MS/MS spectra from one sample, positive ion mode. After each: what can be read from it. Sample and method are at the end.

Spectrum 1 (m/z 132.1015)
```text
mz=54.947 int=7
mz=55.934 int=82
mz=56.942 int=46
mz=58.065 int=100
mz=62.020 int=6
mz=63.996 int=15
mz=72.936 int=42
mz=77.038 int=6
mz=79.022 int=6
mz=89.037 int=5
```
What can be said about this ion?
C6H14NO2+; most likely C6H13NO2 as [M+H]+. No structure assigned. Some main peaks are unassigned, so the spectrum may be mixed. RT 0.5 min.

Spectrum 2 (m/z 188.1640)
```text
mz=55.054 int=100 = C4H7+
mz=56.057 int=12
mz=57.032 int=6
mz=58.065 int=22 = C3H8N+
mz=59.051 int=8
mz=60.081 int=11 = C3H10N+
mz=73.061 int=4
mz=83.050 int=9 = C5H7O+
mz=90.902 int=4
mz=101.060 int=4 = C5H9O2+
```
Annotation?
C10H22NO2+; most likely C10H22NO2 as [M]+. No structure assigned. Class: Fatty Acyls. RT 0.6 min.
Structure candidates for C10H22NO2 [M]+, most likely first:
  CCOC(=O)CCCC[N+](C)(C)C (in silico) (0.18)
  none of these (0.82)

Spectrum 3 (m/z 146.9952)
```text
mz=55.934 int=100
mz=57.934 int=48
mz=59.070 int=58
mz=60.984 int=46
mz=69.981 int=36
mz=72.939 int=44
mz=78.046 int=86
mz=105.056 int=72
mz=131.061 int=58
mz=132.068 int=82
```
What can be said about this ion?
Likely inorganic or metal-containing ion. This scan alone may not settle the call. RT 0.6 min.

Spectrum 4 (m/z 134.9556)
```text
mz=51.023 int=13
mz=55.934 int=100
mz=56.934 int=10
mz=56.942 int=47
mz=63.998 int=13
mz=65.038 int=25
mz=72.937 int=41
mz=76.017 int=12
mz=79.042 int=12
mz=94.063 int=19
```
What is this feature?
Probably not a sample metabolite as such: iron adduct ion, FeC2H7OS+. RT 0.6 min.

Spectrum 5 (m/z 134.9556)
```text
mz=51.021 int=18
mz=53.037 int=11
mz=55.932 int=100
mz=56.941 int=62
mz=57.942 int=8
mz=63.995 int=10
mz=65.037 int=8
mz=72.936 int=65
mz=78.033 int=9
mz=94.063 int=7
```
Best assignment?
Probably not a sample metabolite as such: iron adduct ion, FeC2H7OS+. RT 0.5 min.

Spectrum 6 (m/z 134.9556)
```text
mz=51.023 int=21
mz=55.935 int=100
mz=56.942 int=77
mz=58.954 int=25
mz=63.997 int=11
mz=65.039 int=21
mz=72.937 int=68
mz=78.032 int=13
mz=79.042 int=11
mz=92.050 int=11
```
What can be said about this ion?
Probably not a sample metabolite as such: iron adduct ion, FeC2H7OS+. RT 0.5 min.

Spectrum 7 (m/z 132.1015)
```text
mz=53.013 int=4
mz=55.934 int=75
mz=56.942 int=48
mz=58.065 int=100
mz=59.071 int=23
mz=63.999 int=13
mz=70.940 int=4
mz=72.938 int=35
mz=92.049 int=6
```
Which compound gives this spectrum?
Ion formula probably C6H14NO2+. This scan alone may not settle the call. Some main peaks are unassigned, so the spectrum may be mixed. RT 0.6 min.

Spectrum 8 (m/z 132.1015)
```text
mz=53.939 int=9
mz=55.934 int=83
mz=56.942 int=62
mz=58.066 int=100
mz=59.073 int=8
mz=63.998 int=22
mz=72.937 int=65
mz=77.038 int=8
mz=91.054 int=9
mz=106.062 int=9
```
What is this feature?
C6H14NO2+; most likely C6H13NO2 as [M+H]+. No structure assigned. Some main peaks are unassigned, so the spectrum may be mixed. RT 0.5 min.

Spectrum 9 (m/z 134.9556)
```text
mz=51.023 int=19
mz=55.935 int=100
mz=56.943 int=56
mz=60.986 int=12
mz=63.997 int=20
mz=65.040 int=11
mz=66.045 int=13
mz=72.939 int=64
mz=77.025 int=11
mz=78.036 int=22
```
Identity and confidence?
Probably not a sample metabolite as such: iron adduct ion, FeC2H7OS+. RT 0.5 min.

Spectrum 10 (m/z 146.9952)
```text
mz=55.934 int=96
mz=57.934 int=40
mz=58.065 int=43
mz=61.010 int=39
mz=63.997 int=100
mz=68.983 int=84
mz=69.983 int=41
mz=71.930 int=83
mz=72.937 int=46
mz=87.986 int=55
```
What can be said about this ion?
Likely inorganic or metal-containing ion. RT 0.5 min.

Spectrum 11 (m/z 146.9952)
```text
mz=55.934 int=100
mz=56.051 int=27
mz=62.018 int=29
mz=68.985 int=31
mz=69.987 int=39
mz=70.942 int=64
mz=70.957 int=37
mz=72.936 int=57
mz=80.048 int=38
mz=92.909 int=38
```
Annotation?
Likely inorganic or metal-containing ion. This scan alone may not settle the call. RT 0.5 min.

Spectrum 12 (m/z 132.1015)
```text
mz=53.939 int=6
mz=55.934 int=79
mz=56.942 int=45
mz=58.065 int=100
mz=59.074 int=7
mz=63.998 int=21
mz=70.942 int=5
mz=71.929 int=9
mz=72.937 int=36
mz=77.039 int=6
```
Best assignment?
C6H14NO2+; most likely C6H13NO2 as [M+H]+. No structure assigned. Some main peaks are unassigned, so the spectrum may be mixed. RT 0.5 min.

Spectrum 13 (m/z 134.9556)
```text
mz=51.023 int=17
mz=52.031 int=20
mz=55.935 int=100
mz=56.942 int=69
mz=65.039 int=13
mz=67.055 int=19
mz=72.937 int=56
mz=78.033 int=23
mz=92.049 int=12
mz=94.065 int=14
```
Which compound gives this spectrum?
Probably not a sample metabolite as such: iron adduct ion, FeC2H7OS+. RT 0.6 min.

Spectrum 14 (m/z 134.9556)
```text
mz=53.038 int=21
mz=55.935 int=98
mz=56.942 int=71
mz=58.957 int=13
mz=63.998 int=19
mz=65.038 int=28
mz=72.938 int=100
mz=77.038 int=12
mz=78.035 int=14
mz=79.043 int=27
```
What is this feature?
Probably not a sample metabolite as such: iron adduct ion, FeC2H7OS+. RT 0.6 min.

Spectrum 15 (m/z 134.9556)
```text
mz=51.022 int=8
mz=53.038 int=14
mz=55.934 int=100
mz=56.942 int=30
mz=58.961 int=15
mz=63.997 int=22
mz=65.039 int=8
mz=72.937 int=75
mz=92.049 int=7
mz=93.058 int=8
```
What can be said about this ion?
Probably not a sample metabolite as such: iron adduct ion, FeC2H7OS+. RT 0.5 min.

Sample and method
Organism listed for the study: Marine sponges, algae and tunicates
Study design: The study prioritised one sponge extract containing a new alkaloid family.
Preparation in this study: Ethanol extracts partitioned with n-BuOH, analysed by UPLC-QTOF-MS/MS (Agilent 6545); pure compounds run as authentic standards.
Method: UPLC-QTOF MS/MS, Agilent 6545
Material: marine sponge n-BuOH extract
Extract: n-BuOH partition of EtOH extract
Project: Marine Specimens Lab
